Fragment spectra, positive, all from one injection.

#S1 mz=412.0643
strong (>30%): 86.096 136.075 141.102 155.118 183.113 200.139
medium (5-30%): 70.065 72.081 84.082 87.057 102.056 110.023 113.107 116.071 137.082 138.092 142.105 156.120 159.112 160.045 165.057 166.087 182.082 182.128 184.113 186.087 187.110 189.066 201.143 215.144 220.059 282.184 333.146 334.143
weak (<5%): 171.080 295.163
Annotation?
Tentative composition C16H18N3O6S2+. This scan alone may not settle the call. tR 204 s.

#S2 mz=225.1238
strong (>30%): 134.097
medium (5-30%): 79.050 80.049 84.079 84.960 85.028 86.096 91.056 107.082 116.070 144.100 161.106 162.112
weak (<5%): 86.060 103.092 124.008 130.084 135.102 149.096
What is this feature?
C11H17N2O3+; most likely C11H16N2O3 as [M+H]+. No structure assigned. This scan alone may not settle the call. (p = 0.84). tR 190 s.

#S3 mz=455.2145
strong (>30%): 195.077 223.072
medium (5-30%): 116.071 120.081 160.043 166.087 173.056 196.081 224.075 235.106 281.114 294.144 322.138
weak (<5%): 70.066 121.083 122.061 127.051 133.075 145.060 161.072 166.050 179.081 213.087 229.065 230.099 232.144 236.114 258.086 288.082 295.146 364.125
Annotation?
Small ions: 173.056 C6H9N2O4+, 166.087 C9H12NO2+, 120.081 C8H10N+, 116.071 C5H10NO2+. No confident formula. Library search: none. tR 193 s.

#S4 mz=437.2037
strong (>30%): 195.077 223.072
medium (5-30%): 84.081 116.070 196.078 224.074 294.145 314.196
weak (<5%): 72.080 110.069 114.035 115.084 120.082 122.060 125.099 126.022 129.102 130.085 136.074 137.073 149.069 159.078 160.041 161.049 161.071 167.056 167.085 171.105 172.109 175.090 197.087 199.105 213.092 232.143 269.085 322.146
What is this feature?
Tentative composition C20H29N4O7+. (p = 0.58). tR 203 s.

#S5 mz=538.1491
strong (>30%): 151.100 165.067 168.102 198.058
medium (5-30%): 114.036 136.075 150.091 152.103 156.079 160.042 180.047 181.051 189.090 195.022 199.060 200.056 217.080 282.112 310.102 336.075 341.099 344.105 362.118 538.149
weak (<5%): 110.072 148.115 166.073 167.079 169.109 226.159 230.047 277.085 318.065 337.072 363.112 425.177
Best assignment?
Losses from the precursor: C6H8O6 to 362.118. Peaks explained: 198.058 C9H12NO2S+, 168.102 C9H14NO2+. Tentative composition C23H28N3O10S+. (p = 0.58). tR 197 s.

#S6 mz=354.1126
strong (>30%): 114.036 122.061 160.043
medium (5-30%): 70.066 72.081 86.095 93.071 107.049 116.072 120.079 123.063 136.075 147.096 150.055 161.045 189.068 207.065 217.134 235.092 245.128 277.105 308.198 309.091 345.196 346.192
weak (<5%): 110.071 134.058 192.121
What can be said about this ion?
Tentative composition C15H20N3O5S+. (p = 0.54). tR 205 s.

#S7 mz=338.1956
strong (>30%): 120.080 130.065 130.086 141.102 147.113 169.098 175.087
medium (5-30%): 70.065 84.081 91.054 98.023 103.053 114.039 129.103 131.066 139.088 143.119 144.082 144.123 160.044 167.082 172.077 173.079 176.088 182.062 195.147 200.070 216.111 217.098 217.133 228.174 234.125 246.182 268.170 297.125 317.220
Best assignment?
Small ions: 147.113 C6H15N2O2+, 141.102 C7H13N2O+, 130.086 C6H12NO2+, 130.065 C9H8N+, 120.080 C8H10N+. Often a marker: 130.065 (indole methylene), 120.080 (phenylalanine immonium); isomers are possible. No confident formula. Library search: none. tR 205 s.

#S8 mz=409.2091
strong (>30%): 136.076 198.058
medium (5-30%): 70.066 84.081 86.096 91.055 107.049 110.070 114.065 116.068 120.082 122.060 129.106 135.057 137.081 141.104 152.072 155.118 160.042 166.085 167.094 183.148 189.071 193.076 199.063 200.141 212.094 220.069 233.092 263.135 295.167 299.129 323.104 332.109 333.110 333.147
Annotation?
The ion is C19H29N4O6+. This scan alone may not settle the call. tR 205 s.

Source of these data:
Organism: Acinonyx jubatus
MS platform: maXis
Sample metadata: health: healthy; material: feces; method: C18 positive ESI maXis; treatment: original diet (Special Beef)
Data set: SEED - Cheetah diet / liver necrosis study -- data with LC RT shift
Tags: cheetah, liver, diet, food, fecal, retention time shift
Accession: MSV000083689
